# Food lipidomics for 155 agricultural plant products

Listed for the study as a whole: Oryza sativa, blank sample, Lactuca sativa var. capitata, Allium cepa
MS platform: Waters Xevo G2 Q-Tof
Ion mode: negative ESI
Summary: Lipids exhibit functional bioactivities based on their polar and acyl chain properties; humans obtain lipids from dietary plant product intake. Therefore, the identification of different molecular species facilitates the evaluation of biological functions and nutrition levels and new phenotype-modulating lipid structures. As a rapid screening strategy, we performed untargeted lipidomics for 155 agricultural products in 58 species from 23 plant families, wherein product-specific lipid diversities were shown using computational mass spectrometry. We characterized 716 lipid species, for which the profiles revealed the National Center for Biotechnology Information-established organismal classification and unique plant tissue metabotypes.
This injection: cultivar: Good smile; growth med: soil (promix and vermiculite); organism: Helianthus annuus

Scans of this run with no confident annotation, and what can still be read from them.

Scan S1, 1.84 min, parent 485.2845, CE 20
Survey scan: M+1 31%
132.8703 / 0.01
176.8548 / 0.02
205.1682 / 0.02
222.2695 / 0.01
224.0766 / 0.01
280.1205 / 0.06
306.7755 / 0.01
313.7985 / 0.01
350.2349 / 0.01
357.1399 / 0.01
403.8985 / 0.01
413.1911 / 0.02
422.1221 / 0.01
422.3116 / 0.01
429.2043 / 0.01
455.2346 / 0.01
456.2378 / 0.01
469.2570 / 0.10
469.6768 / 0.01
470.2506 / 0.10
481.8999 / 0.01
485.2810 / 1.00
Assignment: Ion formula probably C29H42O4P-. This scan alone may not settle the call.

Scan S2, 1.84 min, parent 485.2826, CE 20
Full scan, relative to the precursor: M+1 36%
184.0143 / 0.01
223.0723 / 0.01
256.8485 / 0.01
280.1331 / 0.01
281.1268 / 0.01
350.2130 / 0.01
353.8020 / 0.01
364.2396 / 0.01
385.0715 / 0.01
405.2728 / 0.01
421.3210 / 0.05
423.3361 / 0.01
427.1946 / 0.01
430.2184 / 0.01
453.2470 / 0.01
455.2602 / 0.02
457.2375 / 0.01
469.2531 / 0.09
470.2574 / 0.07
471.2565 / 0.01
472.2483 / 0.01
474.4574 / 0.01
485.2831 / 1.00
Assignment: [M-H]- of C29H43O4P; best candidate, uncertain: CC(C)(C)c1cc2c(c(C(C)(C)C)c1)OP(=O)(O)Oc1c(cc(C(C)(C)C)cc1C(C)(C)C)C2. This scan alone may not settle the call. Estimated probability 0.58.
Peak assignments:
- 469.2531 C28H38O4P-
- 485.2831 C29H42O4P- precursor
Possible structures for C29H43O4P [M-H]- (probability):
- CC(C)(C)c1cc2c(c(C(C)(C)C)c1)OP(=O)(O)Oc1c(cc(C(C)(C)C)cc1C(C)(C)C)C2, p=0.58
- not listed, p=0.42

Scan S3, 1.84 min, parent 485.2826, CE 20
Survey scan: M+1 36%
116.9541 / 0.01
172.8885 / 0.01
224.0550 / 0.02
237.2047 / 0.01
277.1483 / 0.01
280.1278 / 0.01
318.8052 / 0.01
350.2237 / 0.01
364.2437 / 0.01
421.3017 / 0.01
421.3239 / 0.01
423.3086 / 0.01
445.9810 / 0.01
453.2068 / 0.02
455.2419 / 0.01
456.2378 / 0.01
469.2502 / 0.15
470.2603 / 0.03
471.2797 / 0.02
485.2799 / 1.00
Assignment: [M-H]- of C29H43O4P; best candidate, uncertain: CC(C)(C)c1cc2c(c(C(C)(C)C)c1)OP(=O)(O)Oc1c(cc(C(C)(C)C)cc1C(C)(C)C)C2. This scan alone may not settle the call. Estimated probability 0.58.
Peak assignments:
- 469.2502 C28H38O4P-
- 485.2799 C29H42O4P- precursor
Possible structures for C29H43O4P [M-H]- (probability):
- CC(C)(C)c1cc2c(c(C(C)(C)C)c1)OP(=O)(O)Oc1c(cc(C(C)(C)C)cc1C(C)(C)C)C2, p=0.58
- not listed, p=0.42

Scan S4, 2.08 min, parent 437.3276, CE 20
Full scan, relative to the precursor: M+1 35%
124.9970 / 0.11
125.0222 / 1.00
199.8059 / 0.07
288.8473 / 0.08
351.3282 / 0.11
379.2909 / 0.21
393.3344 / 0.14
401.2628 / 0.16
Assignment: Precursor loses CO2 to 393.3344, C3H2O3 to 351.3282.

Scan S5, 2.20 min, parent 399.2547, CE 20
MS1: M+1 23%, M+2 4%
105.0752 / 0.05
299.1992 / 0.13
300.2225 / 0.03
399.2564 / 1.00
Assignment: Ion formula probably C25H35O4-. Estimated probability 0.53.
Peak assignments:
- 299.1992 C20H27O2-
- 399.2564 C25H35O4- precursor

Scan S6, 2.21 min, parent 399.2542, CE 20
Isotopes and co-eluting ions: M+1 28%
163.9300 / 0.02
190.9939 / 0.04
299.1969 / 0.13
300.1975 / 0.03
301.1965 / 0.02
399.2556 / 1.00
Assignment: Ion formula probably C25H35O4-. This scan alone may not settle the call.

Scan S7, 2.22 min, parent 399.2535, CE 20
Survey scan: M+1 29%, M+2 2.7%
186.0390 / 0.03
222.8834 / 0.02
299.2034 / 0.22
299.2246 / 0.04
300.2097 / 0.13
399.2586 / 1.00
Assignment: Ranked ion formulas (unconfirmed): C25H35O4-, score 0.43.

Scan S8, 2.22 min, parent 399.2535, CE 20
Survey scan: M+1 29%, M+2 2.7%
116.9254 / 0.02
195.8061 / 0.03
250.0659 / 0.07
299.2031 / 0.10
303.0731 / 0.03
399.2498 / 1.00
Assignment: The ion is C25H35O4-. This scan alone may not settle the call.

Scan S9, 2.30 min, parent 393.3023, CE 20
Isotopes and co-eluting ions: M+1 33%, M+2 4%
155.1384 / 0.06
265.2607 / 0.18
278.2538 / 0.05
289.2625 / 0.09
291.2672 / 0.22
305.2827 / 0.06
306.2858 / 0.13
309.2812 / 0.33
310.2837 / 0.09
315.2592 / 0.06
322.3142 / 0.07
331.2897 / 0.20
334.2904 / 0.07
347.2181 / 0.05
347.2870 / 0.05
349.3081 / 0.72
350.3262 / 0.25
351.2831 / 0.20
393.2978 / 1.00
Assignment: Ion formula probably C24H41O4-. Estimated probability 0.59.
Peak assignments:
- 291.2672 C20H35O-
- 305.2827 C21H37O-
- 309.2812 C20H37O2-
- 349.3081 C23H41O2-
- 393.2978 C24H41O4- precursor

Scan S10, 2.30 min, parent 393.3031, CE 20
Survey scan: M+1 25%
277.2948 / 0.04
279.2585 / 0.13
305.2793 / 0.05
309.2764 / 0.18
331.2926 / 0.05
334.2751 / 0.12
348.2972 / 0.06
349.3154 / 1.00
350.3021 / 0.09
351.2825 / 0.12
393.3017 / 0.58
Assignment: The ion is C24H41O4-. This scan alone may not settle the call.

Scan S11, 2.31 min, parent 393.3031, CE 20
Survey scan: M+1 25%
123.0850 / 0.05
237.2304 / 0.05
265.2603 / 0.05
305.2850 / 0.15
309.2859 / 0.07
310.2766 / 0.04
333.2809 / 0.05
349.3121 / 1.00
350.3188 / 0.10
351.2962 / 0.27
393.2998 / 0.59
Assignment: Ion formula probably C24H41O4-. This scan alone may not settle the call. Estimated probability 0.74.
Peak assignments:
- 305.2850 C21H37O-
- 333.2809 C22H37O2-
- 349.3121 C23H41O2-
- 393.2998 C24H41O4- precursor

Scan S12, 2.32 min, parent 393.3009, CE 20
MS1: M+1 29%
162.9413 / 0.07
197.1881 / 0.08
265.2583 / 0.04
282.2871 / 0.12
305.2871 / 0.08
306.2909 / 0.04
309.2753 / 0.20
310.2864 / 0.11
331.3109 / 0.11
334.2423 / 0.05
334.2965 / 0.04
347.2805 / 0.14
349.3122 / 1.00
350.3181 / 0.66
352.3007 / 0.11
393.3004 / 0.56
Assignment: The ion is C24H41O4-. This scan alone may not settle the call.

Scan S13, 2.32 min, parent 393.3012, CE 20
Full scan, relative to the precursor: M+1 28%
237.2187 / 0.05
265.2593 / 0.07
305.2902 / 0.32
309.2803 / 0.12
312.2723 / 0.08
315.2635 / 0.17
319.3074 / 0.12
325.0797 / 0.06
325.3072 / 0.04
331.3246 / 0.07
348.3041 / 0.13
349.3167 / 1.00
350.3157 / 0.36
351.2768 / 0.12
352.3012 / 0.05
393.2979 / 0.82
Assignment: The ion is C24H41O4-. This scan alone may not settle the call.

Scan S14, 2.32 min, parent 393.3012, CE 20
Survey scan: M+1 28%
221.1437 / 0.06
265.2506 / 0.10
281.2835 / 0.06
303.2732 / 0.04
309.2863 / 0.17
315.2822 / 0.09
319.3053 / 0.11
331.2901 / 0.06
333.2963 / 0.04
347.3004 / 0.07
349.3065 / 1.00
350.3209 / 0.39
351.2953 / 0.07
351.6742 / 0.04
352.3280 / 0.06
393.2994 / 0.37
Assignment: The ion is C24H41O4-. This scan alone may not settle the call.

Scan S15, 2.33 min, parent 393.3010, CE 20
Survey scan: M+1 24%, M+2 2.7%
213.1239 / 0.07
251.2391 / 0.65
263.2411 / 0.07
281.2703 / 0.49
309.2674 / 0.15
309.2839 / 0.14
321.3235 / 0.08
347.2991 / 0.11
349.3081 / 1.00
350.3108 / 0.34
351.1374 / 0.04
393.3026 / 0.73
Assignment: The ion is C24H41O4-. This scan alone may not settle the call. Estimated probability 0.98.
Peak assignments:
- 251.2391 C17H31O-
- 349.3081 C23H41O2-
- 393.3026 C24H41O4- precursor
